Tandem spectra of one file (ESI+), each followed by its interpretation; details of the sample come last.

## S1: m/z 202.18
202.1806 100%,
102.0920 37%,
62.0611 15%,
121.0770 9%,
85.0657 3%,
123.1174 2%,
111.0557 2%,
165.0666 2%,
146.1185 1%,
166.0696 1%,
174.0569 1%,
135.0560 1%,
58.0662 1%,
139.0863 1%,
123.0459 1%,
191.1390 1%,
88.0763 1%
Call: Fragments with one fitting formula: 102.0920 C5H12NO+, 85.0657 C5H9O+, 62.0611 C2H8NO+. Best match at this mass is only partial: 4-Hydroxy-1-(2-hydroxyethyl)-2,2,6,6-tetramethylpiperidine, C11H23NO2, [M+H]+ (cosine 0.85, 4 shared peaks). Elutes at 6.6 min.

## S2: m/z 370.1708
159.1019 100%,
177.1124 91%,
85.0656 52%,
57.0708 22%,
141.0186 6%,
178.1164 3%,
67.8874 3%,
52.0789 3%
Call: Fragments with one fitting formula: 85.0656 C5H9O+, 57.0708 C4H9+. Elutes at 6.6 min.

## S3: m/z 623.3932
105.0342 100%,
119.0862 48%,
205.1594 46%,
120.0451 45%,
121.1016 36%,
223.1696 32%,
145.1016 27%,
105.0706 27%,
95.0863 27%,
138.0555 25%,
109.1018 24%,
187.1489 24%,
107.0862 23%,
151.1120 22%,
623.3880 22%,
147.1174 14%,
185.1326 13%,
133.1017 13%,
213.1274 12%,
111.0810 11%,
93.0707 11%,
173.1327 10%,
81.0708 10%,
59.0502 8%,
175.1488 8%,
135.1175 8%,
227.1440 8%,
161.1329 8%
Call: Fragments with one fitting formula: 173.1327 C13H17+, 161.1329 C12H17+, 147.1174 C11H15+, 145.1016 C11H13+, 135.1175 C10H15+, 133.1017 C10H13+, 121.1016 C9H13+, 119.0862 C9H11+, 109.1018 C8H13+, 107.0862 C8H11+, 105.0706 C8H9+, 95.0863 C7H11+, 93.0707 C7H9+, 81.0708 C6H9+, 59.0502 C3H7O+. Elutes at 6.6 min.

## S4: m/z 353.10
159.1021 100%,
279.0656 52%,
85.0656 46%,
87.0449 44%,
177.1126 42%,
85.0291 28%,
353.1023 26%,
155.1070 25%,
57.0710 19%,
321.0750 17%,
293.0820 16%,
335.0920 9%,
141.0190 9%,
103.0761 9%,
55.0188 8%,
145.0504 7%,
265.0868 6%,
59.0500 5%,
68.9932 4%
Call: Fragments with one fitting formula: 103.0761 C5H11O2+, 87.0449 C4H7O2+, 85.0656 C5H9O+, 85.0291 C4H5O2+, 59.0500 C3H7O+, 57.0710 C4H9+, 55.0188 C3H3O+. Elutes at 6.7 min.

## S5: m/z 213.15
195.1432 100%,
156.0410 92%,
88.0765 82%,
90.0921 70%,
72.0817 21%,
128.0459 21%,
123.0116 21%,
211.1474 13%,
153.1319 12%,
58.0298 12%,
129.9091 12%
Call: Fragments with one fitting formula: 90.0921 C4H12NO+. Elutes at 6.7 min.

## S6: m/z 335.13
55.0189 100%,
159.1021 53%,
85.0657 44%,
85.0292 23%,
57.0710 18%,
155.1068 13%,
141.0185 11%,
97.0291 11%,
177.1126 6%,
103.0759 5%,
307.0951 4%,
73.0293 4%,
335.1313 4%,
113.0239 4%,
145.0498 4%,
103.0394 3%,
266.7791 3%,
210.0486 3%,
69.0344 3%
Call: Fragments with one fitting formula: 97.0291 C5H5O2+, 85.0657 C5H9O+, 85.0292 C4H5O2+, 57.0710 C4H9+, 55.0189 C3H3O+. Elutes at 6.7 min.

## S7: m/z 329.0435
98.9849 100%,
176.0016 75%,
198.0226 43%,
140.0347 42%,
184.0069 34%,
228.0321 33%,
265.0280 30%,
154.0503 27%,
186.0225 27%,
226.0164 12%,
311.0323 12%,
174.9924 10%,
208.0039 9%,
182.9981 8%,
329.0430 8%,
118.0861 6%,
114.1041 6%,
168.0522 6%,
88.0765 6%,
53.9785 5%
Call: Fragments with one fitting formula: 140.0347 C6H6NO3+, 118.0861 C5H12NO2+, 88.0765 C4H10NO+. Elutes at 6.7 min.

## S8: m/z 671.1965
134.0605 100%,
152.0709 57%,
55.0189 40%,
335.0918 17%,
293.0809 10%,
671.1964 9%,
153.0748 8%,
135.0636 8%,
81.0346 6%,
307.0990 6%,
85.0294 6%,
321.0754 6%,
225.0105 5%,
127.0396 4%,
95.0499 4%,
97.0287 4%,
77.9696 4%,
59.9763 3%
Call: Fragments with one fitting formula: 85.0294 C4H5O2+, 81.0346 C5H5O+, 55.0189 C3H3O+. Elutes at 6.7 min.

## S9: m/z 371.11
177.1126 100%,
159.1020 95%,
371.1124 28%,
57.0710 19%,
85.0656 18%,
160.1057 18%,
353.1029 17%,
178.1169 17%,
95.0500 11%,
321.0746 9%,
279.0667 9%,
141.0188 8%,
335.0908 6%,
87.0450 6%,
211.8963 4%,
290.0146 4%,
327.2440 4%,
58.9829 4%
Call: Fragments with one fitting formula: 95.0500 C6H7O+, 87.0450 C4H7O2+, 85.0656 C5H9O+, 57.0710 C4H9+. Elutes at 6.7 min.

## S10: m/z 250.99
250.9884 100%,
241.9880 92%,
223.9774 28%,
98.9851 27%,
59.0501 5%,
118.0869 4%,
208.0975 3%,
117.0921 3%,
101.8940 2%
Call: Reads as inorganic or metal-containing ion. Elutes at 6.7 min.

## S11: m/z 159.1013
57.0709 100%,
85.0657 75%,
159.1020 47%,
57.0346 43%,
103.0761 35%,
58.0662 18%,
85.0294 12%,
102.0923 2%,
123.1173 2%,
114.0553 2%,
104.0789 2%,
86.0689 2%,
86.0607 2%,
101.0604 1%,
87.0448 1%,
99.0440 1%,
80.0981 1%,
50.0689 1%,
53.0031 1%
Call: Fragments with one fitting formula: 103.0761 C5H11O2+, 85.0657 C5H9O+, 85.0294 C4H5O2+, 57.0709 C4H9+, 57.0346 C3H5O+. Elutes at 6.8 min.

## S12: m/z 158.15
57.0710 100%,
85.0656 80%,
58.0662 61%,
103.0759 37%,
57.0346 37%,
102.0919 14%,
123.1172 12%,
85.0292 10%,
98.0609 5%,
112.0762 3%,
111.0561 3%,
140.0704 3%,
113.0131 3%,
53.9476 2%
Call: Not annotated. Elutes at 6.8 min.

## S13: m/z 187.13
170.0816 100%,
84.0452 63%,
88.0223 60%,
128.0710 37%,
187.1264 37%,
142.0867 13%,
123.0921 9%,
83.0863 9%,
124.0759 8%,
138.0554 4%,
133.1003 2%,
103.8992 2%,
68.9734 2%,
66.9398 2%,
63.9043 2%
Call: Unknown. Elutes at 6.8 min.

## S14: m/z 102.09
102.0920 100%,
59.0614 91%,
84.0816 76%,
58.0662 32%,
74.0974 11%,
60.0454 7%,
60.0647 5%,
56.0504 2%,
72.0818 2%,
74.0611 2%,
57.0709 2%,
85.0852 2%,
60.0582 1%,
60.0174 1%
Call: Fragments with one fitting formula: 59.0614 C2H7N2+, 58.0662 C3H8N+. Elutes at 6.8 min.

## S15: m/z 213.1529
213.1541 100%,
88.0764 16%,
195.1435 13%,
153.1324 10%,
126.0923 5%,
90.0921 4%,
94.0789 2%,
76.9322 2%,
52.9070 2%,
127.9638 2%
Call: No annotation. Elutes at 6.9 min.

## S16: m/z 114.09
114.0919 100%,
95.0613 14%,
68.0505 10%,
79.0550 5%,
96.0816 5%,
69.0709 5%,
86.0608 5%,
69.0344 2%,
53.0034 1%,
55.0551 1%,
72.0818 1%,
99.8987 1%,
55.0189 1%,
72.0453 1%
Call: Fragments with one fitting formula: 72.0818 C4H10N+, 68.0505 C4H6N+. Elutes at 6.9 min.

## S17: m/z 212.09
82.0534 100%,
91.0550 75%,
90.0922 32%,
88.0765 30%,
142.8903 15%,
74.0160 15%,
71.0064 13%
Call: Fragments with one fitting formula: 90.0922 C4H12NO+, 88.0765 C4H10NO+. Elutes at 6.9 min.

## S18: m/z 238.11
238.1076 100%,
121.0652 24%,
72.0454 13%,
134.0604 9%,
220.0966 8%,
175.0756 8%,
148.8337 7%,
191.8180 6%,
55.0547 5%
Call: Fragments with one fitting formula: 72.0454 C3H6NO+, 55.0547 C4H7+. Elutes at 6.9 min.

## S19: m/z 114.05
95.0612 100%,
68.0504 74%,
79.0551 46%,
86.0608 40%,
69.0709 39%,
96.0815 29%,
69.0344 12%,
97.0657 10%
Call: Fragments with one fitting formula: 69.0709 C5H9+. Elutes at 6.9 min.

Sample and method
Source: Nocardioides_sp
Acquired on: Q Exactive
Preparation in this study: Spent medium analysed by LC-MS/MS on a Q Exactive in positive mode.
Method: Q Exactive, positive mode, LC-MS/MS
Treatment: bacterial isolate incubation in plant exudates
Material: spent medium
Strain: URHA0020
Study: Avena isolates exudates uptake
